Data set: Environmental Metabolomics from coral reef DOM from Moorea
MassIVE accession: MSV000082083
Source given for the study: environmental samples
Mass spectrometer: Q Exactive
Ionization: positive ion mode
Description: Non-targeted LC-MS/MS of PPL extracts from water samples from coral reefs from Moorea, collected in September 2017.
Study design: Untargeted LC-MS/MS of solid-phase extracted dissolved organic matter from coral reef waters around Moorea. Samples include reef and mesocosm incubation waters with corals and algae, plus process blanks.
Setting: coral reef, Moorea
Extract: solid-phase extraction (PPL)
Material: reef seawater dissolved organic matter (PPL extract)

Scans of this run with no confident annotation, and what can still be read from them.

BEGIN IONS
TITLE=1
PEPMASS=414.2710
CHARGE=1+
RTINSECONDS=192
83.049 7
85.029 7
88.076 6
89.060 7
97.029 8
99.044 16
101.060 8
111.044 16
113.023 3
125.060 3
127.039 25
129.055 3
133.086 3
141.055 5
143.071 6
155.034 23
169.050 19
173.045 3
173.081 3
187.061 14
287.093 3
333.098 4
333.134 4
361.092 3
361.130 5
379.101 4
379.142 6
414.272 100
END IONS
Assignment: Low-mass fragments fit 173.045 C7H9O5+, 169.050 C8H9O4+, 155.034 C7H7O4+, 141.055 C7H9O3+, 133.086 C6H13O3+, 129.055 C6H9O3+, 127.039 C6H7O3+, 125.060 C7H9O2+, 113.023 C5H5O3+, 111.044 C6H7O2+, 101.060 C5H9O2+, 99.044 C5H7O2+, 97.029 C5H5O2+, 89.060 C4H9O2+, 88.076 C4H10NO+, 85.029 C4H5O2+, 83.049 C5H7O+. Formula: undetermined. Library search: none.

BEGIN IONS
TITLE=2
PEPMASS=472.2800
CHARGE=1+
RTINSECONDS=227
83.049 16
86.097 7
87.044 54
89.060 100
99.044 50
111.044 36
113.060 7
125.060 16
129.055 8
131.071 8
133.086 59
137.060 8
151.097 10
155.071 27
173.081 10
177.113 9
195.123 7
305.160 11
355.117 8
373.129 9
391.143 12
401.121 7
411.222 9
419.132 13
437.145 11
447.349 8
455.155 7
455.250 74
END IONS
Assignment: Low-mass fragments fit 173.081 C8H13O4+, 155.071 C8H11O3+, 137.060 C8H9O2+, 133.086 C6H13O3+, 131.071 C6H11O3+, 129.055 C6H9O3+, 125.060 C7H9O2+, 113.060 C6H9O2+, 111.044 C6H7O2+, 99.044 C5H7O2+, 89.060 C4H9O2+, 87.044 C4H7O2+, 86.097 C5H12N+, 83.049 C5H7O+. Formula: undetermined. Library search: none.

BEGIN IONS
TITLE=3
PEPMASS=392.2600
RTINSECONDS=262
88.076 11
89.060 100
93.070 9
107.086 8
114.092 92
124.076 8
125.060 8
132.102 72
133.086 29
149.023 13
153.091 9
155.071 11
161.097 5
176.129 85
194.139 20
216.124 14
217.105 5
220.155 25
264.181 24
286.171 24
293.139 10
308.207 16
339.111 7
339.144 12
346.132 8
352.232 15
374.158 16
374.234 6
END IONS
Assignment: Low-mass fragments fit 153.091 C9H13O2+, 133.086 C6H13O3+, 132.102 C6H14NO2+, 125.060 C7H9O2+, 124.076 C7H10NO+, 114.092 C6H12NO+, 107.086 C8H11+, 93.070 C7H9+, 89.060 C4H9O2+, 88.076 C4H10NO+. Formula: undetermined. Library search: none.

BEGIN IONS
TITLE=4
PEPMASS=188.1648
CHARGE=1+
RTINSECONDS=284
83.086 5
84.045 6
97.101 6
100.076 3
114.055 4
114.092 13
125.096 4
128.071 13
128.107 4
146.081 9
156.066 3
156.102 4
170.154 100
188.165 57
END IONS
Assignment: C10H22NO2+; most likely C10H21NO2 as [M+H]+. No structure assigned. Confidence 0.80.
Fragment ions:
- m/z 83.086 C6H11+ (C4H11NO2 lost)
- m/z 84.045 C4H6NO+ (C6H16O lost)
- m/z 97.101 C7H13+ (C3H9NO2 lost)
- m/z 114.092 C6H12NO+ (C4H10O lost)
- m/z 128.107 C7H14NO+ (C3H8O lost)
- m/z 170.154 C10H20NO+ (H2O lost)
- m/z 188.165 precursor

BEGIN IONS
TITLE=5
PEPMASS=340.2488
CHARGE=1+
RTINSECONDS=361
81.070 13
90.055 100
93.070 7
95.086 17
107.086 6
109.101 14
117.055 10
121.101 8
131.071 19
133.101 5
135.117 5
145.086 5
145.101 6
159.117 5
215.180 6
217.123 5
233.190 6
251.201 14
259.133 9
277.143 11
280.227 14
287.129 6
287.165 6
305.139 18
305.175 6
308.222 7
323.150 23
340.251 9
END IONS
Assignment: Tentatively the lipid FA 16:2;O amide of alanine (C19H33NO4, [M+H]+). Confidence 0.70.
Fragment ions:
- m/z 81.070 C6H9+
- m/z 90.055 C3H8NO2+
- m/z 93.070 C7H9+
- m/z 95.086 C7H11+
- m/z 107.086 C8H11+
- m/z 109.101 C8H13+
- m/z 117.055 C5H9O3+
- m/z 121.101 C9H13+
- m/z 131.071 C6H11O3+
- m/z 133.101 C10H13+
- m/z 135.117 C10H15+
- m/z 145.086 C7H13O3+ (C12H21NO lost)
- m/z 145.101 C11H13+ (C8H21NO4 lost)
- m/z 159.117 C12H15+ (C7H19NO4 lost)
- m/z 215.180 C16H23+ (C3H11NO4 lost)
- m/z 233.190 C16H25O+ (C3H9NO3 lost)
- m/z 251.201 C16H27O2+ (C3H7NO2 lost)
- m/z 280.227 C17H30NO2+ (C2H4O2 lost)
- m/z 308.222 C18H30NO3+ (CH4O lost)
- m/z 340.251 precursor

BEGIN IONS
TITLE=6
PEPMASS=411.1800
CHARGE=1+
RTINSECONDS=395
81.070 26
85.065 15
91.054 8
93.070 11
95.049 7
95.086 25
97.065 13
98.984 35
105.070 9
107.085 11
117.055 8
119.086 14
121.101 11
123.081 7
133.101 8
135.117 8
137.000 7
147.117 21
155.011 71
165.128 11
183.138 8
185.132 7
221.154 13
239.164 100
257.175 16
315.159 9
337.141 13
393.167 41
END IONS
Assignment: Low-mass fragments fit 165.128 C11H17O+, 147.117 C11H15+, 135.117 C10H15+, 133.101 C10H13+, 123.081 C8H11O+, 121.101 C9H13+, 119.086 C9H11+, 117.055 C5H9O3+, 107.085 C8H11+, 105.070 C8H9+, 97.065 C6H9O+, 95.086 C7H11+, 95.049 C6H7O+, 93.070 C7H9+, 91.054 C7H7+, 85.065 C5H9O+, 81.070 C6H9+. Formula: undetermined. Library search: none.

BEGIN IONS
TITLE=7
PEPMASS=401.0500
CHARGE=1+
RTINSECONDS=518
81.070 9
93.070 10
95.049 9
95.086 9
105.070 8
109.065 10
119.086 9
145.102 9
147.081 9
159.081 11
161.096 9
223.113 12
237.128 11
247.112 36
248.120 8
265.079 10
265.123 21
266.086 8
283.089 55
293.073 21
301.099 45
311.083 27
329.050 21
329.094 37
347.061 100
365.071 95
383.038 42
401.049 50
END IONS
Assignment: Tentative composition C25H15Cl2O+.

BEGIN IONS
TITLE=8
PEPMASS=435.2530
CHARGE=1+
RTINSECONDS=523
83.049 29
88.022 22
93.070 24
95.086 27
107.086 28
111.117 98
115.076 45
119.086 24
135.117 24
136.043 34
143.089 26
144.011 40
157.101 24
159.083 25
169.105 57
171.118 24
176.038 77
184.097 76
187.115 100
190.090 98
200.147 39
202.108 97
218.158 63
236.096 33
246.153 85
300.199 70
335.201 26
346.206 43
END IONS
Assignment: Ranked ion formulas (unconfirmed): C20H39N2O6S+ (96% of fragment height). If right, neutral C20H38N2O6S, [M+H]+. Under C20H39N2O6S+: fragment formulas: 335.201 C15H31N2O4S+, 300.199 C16H30NO2S+, 246.153 C12H24NO2S+, 236.096 C9H18NO4S+, 218.158 C11H24NOS+, 202.108 C9H16NO4+, 200.147 C11H22NS+, 190.090 C8H16NO2S+, 187.115 C10H19OS+, 184.097 C9H14NO3+, 176.038 C6H10NO3S+, 169.105 C10H17S+, 157.101 C12H13+, 144.011 C5H6NO2S+, 143.089 C8H15S+, 136.043 C4H10NO2S+, 135.117 C10H15+, 119.086 C9H11+, 115.076 C6H11O2+, 111.117 C8H15+, 107.086 C8H11+, 95.086 C7H11+, 93.070 C7H9+, 88.022 C3H6NS+, 83.049 C5H7O+. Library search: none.

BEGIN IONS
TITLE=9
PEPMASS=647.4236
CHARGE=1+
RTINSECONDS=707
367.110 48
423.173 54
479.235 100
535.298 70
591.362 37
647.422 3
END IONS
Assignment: Tentative composition C34H60N2NaO8+. Another ion of the same compound would help confirm this.

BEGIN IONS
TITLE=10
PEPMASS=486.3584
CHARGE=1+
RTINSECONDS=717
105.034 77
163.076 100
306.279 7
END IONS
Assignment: C30H48NO4+; most likely C30H44O4 as [M+NH4]+. No structure assigned. This scan alone may not settle the call. Confidence 0.87.
Fragment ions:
- m/z 105.034 C7H5O+
- m/z 163.076 C10H11O2+
- m/z 306.279 C20H36NO+ (C10H12O3 lost)

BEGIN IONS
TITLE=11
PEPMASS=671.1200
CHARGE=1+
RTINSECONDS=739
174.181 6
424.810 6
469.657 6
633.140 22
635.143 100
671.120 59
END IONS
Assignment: Tentative composition C37H33BrClO5+. Confidence 0.54.
Fragment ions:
- m/z 635.143 C37H32BrO5+ (HCl lost)
- m/z 671.120 precursor
